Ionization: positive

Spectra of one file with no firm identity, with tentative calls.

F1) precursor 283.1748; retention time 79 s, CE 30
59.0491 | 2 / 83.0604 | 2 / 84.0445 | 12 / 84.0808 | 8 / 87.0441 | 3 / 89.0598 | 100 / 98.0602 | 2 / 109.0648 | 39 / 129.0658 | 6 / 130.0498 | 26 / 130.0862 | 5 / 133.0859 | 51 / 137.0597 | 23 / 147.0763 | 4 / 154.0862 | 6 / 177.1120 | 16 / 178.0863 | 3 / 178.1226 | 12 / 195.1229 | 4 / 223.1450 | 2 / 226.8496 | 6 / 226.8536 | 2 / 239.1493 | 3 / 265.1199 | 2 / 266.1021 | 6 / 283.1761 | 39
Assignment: [M+H]+ of C12H26O7; best candidate, uncertain: Hexaethylene glycol, OCCOCCOCCOCCOCCOCCO.
Annotated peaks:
  283.1761: C12H27O7+ precursor
  195.1229: C8H19O5+ (C4H8O2 lost)
  177.1120: C8H17O4+
  137.0597: C8H9O2+
  133.0859: C6H13O3+
  109.0648: C7H9O+
  89.0598: C4H9O2+
Candidates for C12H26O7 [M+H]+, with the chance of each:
  0.58 Hexaethylene glycol, OCCOCCOCCOCCOCCOCCO
  0.42 other

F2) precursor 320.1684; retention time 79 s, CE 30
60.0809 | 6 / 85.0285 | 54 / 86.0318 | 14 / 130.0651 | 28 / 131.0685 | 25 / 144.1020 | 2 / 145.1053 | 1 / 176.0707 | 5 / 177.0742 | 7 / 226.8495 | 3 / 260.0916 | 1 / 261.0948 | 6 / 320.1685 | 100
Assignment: [M+H]+ of C17H22N2O4; best candidate, uncertain: C[N+](C)(C)CC(CC(=O)[O-])OC(=O)Cc1c[nH]c2ccccc12. The selected precursor is its M+1 isotope peak.

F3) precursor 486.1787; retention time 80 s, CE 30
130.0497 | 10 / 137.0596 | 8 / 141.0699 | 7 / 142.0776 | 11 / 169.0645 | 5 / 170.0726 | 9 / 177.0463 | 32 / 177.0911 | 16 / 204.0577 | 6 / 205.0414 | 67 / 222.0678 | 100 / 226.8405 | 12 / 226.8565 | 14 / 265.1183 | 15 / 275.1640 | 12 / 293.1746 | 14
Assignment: Fragments with one fitting formula: 141.0699 C11H9+, 137.0596 C8H9O2+, 130.0497 C5H8NO3+. Ranked ion formulas (unconfirmed): C25H29ClN3O5+ 0.18.

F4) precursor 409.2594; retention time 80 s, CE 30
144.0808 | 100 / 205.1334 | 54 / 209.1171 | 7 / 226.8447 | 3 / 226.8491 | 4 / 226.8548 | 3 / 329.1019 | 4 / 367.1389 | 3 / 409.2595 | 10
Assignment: Best ion formula, uncertain: C24H33N4O2+.
Annotated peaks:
  409.2595: C24H33N4O2+ precursor
  205.1334: C12H17N2O+
  144.0808: C10H10N+

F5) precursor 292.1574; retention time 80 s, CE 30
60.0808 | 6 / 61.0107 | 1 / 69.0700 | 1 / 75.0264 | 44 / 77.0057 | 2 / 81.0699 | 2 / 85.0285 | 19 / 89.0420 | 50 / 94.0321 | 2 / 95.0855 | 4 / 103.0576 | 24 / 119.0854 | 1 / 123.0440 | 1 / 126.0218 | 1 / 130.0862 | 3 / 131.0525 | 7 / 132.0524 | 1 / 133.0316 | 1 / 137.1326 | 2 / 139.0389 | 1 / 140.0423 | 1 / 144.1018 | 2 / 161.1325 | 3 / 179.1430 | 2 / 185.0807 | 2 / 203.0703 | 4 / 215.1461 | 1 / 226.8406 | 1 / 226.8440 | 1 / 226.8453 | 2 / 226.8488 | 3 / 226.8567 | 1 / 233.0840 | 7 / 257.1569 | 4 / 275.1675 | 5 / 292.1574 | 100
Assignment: Ion C13H26NO4S+, likely [M]+ of C13H26NO4S; structure open.
Annotated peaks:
  292.1574: C13H26NO4S+ precursor
  233.0840: C10H17O4S+ (C3H9N lost)
  185.0807: C9H13O4+
  161.1325: C12H17+
  144.1018: C7H14NO2+
  131.0525: C6H11OS+
  130.0862: C6H12NO2+
  103.0576: C5H11S+
  95.0855: C7H11+
  89.0420: C4H9S+
  85.0285: C4H5O2+
  81.0699: C6H9+
  77.0057: C2H5OS+
  75.0264: C3H7S+
  60.0808: C3H10N+
Candidates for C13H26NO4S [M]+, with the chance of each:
  0.15 CSCCCCC(=O)OC(CC(=O)O)C[N+](C)(C)C (in silico)
  0.04 CCSCCCC(=O)OC(CC(=O)O)C[N+](C)(C)C (in silico)
  0.81 other

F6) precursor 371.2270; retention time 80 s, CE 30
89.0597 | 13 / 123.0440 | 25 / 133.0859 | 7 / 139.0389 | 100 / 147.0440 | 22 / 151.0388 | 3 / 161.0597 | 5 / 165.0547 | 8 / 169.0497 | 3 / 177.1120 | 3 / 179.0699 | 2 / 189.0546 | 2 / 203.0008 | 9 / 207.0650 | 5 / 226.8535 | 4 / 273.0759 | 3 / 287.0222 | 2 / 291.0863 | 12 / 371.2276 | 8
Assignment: [M+H]+ of C16H34O9; probably Octaethylene glycol, OCCOCCOCCOCCOCCOCCOCCOCCO or a near isomer.
Annotated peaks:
  371.2276: C16H35O9+ precursor
  165.0547: C9H9O3+
  161.0597: C10H9O2+
  147.0440: C9H7O2+
  139.0389: C7H7O3+
  133.0859: C6H13O3+
  123.0440: C7H7O2+
  89.0597: C4H9O2+
Candidates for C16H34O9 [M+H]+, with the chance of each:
  0.47 Octaethylene glycol, OCCOCCOCCOCCOCCOCCOCCOCCO
  0.53 other

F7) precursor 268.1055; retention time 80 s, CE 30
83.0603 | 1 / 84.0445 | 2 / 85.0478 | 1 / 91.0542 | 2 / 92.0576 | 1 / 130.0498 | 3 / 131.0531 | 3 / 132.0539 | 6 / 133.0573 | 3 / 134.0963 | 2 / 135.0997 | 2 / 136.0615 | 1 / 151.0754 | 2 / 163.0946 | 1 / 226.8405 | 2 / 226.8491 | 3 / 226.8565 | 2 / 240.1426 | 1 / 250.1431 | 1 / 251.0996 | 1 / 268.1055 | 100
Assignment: [M+Na]+ of C13H15N3O2, probably 4-Acetamidoantipyrine, CC(=O)Nc1c(C)n(C)n(-c2ccccc2)c1=O. Likely class: Azoles. This ion alone may not settle the call.
Annotated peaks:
  268.1055: C13H15N3NaO2+ precursor
  151.0754: C9H11O2+
  134.0963: C9H12N+
  132.0539: C5H7N3Na+
  130.0498: C6H7N2Na+•
  91.0542: C7H7+
  84.0445: C4H6NO+
  83.0603: C4H7N2+

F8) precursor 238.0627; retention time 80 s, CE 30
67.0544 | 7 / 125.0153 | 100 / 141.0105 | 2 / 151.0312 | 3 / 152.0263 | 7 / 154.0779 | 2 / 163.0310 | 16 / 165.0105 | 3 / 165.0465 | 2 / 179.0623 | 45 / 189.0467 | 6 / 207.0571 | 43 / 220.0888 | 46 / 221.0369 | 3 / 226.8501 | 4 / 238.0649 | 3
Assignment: Composition C13H13KNO+; not identified further. This ion alone may not settle the call.

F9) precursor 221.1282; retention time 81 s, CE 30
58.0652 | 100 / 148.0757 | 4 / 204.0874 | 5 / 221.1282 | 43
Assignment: [M+H]+ of C12H16N2O2; best candidate, uncertain: O=c1cccc2n1CC1CC2CN(CO)C1.
Annotated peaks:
  221.1282: C12H17N2O2+ precursor
  148.0757: C9H10NO+ (C3H7NO lost)
  58.0652: C3H8N+
Candidates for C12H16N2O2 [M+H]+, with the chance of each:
  0.65 O=c1cccc2n1CC1CC2CN(CO)C1
  0.06 CN1CC2CC(C1)C(O)n1c2cccc1=O
  0.29 other

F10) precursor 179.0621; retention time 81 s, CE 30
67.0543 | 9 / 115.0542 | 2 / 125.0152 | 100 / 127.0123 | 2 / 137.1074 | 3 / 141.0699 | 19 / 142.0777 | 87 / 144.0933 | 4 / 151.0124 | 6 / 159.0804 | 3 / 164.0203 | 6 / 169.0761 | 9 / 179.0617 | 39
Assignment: Best ion formula, uncertain: C11H12Cl+. Possibly formed in the source.

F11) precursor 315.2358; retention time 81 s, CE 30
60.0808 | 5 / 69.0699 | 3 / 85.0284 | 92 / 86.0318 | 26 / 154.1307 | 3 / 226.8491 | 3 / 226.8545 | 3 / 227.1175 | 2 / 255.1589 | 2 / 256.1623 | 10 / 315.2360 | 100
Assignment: Composition C17H32NO4+; not identified further. The selected precursor is its M+1 isotope peak.

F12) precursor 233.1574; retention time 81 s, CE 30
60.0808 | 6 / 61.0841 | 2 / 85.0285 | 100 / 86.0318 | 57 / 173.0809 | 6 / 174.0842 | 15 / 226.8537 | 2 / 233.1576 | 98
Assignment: Composition C11H22NO4+; not identified further. Likely class: Fatty Acyls. The selected precursor is its M+1 isotope peak.

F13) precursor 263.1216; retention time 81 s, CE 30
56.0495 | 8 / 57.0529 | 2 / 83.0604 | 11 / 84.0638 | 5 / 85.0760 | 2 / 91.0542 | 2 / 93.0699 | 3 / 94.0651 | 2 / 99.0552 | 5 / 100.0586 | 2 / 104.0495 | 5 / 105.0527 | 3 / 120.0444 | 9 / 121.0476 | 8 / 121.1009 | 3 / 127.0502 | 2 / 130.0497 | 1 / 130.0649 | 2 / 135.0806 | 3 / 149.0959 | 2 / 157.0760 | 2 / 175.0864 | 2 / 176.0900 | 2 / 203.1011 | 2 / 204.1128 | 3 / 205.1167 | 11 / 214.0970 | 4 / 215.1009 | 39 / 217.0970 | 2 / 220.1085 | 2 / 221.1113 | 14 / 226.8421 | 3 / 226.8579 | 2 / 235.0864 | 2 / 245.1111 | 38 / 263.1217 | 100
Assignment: Neutral losses: H2O to 245.1111, C2H2O to 221.1113. Fragments with one fitting formula: 157.0760 C10H9N2+, 135.0806 C9H11O+, 121.1009 C9H13+, 104.0495 C7H6N+, 99.0552 C4H7N2O+, 93.0699 C7H9+, 85.0760 C4H9N2+, 83.0604 C4H7N2+, 56.0495 C3H6N+.

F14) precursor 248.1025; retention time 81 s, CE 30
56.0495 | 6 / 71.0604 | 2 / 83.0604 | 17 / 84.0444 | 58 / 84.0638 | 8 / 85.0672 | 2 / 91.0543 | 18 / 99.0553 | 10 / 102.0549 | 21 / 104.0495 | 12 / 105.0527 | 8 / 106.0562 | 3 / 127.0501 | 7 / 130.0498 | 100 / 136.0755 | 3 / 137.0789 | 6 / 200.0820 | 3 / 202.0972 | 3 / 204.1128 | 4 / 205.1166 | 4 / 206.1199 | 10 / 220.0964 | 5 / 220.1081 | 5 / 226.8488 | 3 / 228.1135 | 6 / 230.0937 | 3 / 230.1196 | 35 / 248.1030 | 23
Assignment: Ion C12H14N3O3+, likely [M+H]+ of C12H13N3O3; structure open.
Annotated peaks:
  248.1030: C12H14N3O3+ precursor
  220.1081: C11H14N3O2+ (CO lost)
  130.0498: C5H8NO3+
  127.0501: C5H7N2O2+
  104.0495: C7H6N+
  102.0549: C4H8NO2+
  99.0553: C4H7N2O+
  91.0543: C7H7+
  84.0444: C4H6NO+
  83.0604: C4H7N2+
  56.0495: C3H6N+

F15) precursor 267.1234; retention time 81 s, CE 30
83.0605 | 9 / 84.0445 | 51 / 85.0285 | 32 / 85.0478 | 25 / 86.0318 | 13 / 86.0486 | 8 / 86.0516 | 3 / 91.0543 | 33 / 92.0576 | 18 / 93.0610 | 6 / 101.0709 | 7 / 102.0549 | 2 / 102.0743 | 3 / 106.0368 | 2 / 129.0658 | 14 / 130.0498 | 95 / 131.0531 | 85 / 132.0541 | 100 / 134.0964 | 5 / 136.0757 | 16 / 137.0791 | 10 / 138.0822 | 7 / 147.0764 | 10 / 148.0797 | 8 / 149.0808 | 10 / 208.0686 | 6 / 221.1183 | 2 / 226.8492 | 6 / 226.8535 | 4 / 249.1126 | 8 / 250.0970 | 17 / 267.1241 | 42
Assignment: Neutral losses: NH3 to 250.0970. Fragments with one fitting formula: 149.0808 C6H13O4+, 147.0764 C5H11N2O3+, 136.0757 C8H10NO+, 130.0498 C5H8NO3+, 129.0658 C5H9N2O2+, 101.0709 C4H9N2O+, 91.0543 C7H7+, 85.0285 C4H5O2+, 84.0445 C4H6NO+, 83.0605 C4H7N2+. Often a marker: 136.0757 (tyrosine immonium), 91.0543 (benzyl or tropylium), 84.0445 (glutamate or glutamine fragment); isomers are possible.
